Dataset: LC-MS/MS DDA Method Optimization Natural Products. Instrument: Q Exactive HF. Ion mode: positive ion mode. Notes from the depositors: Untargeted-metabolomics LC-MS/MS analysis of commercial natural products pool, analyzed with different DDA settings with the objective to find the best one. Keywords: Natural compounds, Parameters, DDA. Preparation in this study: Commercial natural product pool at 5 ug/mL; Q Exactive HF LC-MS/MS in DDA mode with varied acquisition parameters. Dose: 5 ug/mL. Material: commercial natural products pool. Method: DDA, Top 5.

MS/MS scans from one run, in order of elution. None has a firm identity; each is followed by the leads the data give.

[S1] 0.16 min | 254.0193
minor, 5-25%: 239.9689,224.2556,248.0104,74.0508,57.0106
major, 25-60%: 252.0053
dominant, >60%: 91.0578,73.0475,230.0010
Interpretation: Reads as metal adduct ion. A better scan would help confirm this. (p = 0.92)

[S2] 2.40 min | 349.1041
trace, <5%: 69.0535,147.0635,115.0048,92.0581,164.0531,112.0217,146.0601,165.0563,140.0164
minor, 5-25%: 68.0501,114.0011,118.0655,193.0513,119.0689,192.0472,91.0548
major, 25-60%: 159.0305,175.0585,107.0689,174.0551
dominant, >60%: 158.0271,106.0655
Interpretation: By mass alone: 118.0655 C8H8N+, 106.0655 C7H8N+, 91.0548 C7H7+. Formula: undetermined. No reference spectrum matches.

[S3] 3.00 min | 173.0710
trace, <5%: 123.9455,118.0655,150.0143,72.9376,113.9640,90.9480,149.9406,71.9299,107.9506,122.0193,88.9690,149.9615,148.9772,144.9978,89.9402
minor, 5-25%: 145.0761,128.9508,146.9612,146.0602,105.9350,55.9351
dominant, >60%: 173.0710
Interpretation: Ion formula C10H9N2O+; adduct and structure open. Possibly formed in the source.

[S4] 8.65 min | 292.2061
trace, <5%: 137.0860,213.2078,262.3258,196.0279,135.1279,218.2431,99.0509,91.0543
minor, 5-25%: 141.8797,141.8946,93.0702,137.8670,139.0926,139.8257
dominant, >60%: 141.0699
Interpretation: Ion formula C21H26N+; adduct and structure open. Likely class: Naphthalenes. A better scan would help confirm this. (p = 0.98).
Fragment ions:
  m/z 141.0699 C11H9+
  m/z 93.0702 C7H9+

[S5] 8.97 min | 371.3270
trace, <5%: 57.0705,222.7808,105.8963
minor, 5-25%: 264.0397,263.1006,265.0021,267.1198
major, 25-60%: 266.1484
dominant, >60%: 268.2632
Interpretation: Best ion formula, uncertain: C21H43N2O3+. (p = 0.88).
Fragment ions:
  m/z 268.2632 C17H34NO+

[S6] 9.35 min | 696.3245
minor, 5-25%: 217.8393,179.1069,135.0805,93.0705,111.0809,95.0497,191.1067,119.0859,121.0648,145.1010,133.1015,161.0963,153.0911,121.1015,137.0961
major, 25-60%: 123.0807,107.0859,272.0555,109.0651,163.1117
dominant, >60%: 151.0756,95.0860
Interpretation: By mass alone: 163.1117 C11H15O+, 153.0911 C9H13O2+, 151.0756 C9H11O2+, 145.1010 C11H13+, 137.0961 C9H13O+, 135.0805 C9H11O+, 133.1015 C10H13+, 123.0807 C8H11O+, 121.1015 C9H13+, 121.0648 C8H9O+, 119.0859 C9H11+, 111.0809 C7H11O+, 109.0651 C7H9O+, 107.0859 C8H11+, 95.0860 C7H11+, 95.0497 C6H7O+. Ranked ion formulas (unconfirmed): C38H47N3NaO8+ 0.16. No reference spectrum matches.
